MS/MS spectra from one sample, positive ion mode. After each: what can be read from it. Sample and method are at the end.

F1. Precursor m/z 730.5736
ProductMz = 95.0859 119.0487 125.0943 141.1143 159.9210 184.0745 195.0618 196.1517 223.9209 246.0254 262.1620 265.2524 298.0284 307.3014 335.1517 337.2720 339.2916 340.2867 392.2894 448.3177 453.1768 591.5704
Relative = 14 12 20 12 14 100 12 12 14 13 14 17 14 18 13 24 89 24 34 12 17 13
annotation = [C7H11+] [C8H7O+] - - - - - - - - - [C18H33O+] - [C21H39O+] - [C21H37O3+] - [C20H38NO3+] [C24H40O4+•] [C23H47NO5P+] - [C39H75O3+]
Annotation: Best ion formula, uncertain: C41H81NO7P+. Likely class: Glycerophospholipids. Estimated probability 0.86. It comes off at 1.5 min.

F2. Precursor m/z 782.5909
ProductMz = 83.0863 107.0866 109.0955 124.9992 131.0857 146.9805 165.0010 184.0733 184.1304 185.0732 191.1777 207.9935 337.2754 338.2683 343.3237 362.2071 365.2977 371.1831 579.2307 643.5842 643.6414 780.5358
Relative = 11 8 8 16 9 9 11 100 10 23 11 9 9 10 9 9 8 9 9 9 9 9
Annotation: Low-mass fragments fit 131.0857 C10H11+, 107.0866 C8H11+, 83.0863 C6H11+. It comes off at 1.5 min.

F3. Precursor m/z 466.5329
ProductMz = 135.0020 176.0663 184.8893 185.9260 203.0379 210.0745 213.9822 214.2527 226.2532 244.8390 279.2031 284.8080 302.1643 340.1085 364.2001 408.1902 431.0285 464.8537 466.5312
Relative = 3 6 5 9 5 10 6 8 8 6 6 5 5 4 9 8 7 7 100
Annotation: Best ion formula, uncertain: C32H68N+. This scan alone may not settle the call. It comes off at 2.4 min.

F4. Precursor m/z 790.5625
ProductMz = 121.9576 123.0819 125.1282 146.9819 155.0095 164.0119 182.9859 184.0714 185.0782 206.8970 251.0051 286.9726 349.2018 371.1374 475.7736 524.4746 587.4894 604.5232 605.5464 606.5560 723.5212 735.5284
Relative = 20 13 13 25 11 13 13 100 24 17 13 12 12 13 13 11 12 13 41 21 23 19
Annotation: Best ion formula, uncertain: C42H81NO10P+. This scan alone may not settle the call. It comes off at 3.0 min.

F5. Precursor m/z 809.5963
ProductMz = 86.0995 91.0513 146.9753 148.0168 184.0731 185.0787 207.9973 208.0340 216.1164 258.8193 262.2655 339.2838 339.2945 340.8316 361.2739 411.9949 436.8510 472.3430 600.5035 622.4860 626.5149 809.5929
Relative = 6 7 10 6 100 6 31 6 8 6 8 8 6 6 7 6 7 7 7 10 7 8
annotation = - [C2H7N2O2+] - [C4H7NO3P+] - - - - - - - - - - [C23H37O3+] - - - - - - [C42H86N2O10P+ (precursor)]
Annotation: Best ion formula, uncertain: C42H86N2O10P+. Estimated probability 0.52. It comes off at 3.0 min.

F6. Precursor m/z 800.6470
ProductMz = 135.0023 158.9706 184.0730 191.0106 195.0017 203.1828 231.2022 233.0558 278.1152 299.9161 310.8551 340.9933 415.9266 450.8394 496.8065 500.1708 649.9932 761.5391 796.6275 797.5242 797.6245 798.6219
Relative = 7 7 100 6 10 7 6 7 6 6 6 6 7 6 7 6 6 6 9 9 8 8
annotation = - - - [C6H8O5P+] - - - [C9H14O5P+] [C11H21NO5P+] - - - - - - - - - - - - -
Annotation: A weak lead: PC O-38:2, C46H90NO7P, [M+H]+. This scan alone may not settle the call. Estimated probability 0.68. It comes off at 3.1 min.

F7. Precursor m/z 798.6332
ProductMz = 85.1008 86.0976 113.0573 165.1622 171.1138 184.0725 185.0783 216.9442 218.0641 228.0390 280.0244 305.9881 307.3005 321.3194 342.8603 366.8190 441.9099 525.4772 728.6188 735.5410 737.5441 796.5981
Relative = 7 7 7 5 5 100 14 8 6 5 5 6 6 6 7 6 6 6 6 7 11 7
annotation = [C6H13+] - - - - - - - - - - - [C21H39O+] - - - - - - - - -
Annotation: Best ion formula, uncertain: C46H89NO7P+. Estimated probability 0.69. It comes off at 3.4 min.

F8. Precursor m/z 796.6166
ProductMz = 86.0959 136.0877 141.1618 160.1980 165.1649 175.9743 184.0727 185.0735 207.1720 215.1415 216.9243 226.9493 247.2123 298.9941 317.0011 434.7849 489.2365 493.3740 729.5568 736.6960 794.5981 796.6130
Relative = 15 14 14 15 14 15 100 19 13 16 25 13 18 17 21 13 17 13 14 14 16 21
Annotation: Low-mass fragments fit 165.1649 C12H21+, 86.0959 C5H12N+. It comes off at 3.9 min.

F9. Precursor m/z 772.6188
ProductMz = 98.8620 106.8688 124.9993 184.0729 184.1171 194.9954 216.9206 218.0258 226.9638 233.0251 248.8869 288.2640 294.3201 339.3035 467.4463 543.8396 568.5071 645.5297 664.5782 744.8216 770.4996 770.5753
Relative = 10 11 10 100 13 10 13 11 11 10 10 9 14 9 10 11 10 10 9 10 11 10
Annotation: Best ion formula, uncertain: C44H87NO7P+. It comes off at 4.2 min.

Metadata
Acquired on: maXis
Method: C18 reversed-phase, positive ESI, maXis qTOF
Run type: blank
Title: Cross Sectional CF Sputum Samples
Keywords: cystic fibrosis, sputum
Accession: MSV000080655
